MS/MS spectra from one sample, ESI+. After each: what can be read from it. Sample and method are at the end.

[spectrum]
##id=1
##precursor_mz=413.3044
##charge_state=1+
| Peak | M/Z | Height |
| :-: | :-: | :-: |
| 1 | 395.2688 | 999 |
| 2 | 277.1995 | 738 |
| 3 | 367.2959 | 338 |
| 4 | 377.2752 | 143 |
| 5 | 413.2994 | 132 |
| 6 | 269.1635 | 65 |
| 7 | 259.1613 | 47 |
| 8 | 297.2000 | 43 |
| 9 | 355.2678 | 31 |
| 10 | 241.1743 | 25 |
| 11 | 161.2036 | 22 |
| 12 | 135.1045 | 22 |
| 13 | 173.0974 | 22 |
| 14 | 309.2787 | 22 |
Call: The ion is C27H41O3+. This scan alone may not settle the call. Some main peaks are unassigned, so the spectrum may be mixed. Elutes at 6.6 min.

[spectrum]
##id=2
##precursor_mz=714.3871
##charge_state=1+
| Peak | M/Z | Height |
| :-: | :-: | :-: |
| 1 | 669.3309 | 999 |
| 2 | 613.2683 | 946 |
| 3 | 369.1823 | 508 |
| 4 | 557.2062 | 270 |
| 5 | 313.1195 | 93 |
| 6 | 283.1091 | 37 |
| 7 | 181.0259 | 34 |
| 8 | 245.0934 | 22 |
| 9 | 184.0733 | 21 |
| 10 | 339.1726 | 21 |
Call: Precursor loses C2H7N to 669.3309. Ranked ion formulas (unconfirmed): C30H61NNaO16+ 0.17. Elutes at 8.3 min.

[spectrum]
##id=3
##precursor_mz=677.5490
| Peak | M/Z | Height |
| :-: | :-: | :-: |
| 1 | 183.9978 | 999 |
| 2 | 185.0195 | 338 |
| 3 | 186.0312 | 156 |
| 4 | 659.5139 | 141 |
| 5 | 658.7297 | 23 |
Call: Best ion formula, uncertain: C37H76N2O6P+. The selected precursor is its M+2 isotope peak. Elutes at 16.0 min.

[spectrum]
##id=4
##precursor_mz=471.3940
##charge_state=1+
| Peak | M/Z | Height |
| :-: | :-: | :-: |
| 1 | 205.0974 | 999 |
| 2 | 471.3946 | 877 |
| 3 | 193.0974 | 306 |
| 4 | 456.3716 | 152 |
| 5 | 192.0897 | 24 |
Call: Ranked ion formulas (unconfirmed): C30H51N2O2+ 0.81. The first would be C30H50N2O2 as [M+H]+. Assuming C30H51N2O2+: peaks explained: 205.0974 C11H13N2O2+, 193.0974 C10H13N2O2+. Elutes at 13.6 min.

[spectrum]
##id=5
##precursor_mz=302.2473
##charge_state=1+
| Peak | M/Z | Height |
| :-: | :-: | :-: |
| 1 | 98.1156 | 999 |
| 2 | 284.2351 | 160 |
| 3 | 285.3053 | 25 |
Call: The ion is C20H32NO+. This scan alone may not settle the call. Some main peaks are unassigned, so the spectrum may be mixed. Elutes at 5.3 min.

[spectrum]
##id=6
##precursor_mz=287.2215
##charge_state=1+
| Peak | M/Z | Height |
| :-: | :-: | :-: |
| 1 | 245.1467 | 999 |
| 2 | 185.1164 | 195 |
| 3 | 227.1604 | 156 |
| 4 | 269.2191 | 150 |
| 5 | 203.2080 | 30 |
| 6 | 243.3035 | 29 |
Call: The ion is C16H31O4+. This scan alone may not settle the call. Some main peaks are unassigned, so the spectrum may be mixed. Elutes at 6.7 min.

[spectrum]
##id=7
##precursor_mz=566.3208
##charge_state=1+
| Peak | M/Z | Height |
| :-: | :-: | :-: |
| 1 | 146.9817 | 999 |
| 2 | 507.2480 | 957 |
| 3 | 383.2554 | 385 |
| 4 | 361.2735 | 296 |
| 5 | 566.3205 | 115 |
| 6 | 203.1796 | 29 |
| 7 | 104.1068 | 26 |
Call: Probably LPC 20:4, C28H50NO7P, as [M+Na]+. Elutes at 6.5 min.
Peaks: 566.3205: precursor; 507.2480: C25H41NaO7P+; 361.2735: C23H37O3+; 146.9817: C2H5NaO4P+

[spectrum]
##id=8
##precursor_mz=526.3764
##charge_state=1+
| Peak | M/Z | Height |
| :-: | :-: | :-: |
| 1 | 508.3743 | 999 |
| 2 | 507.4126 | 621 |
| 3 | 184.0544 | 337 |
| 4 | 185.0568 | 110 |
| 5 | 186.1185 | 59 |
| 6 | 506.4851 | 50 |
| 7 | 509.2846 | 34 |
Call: The ion is C26H55NO7P+. The selected precursor is its M+2 isotope peak. Elutes at 9.1 min.

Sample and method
Acquired on: LTQ Velos ETD
Run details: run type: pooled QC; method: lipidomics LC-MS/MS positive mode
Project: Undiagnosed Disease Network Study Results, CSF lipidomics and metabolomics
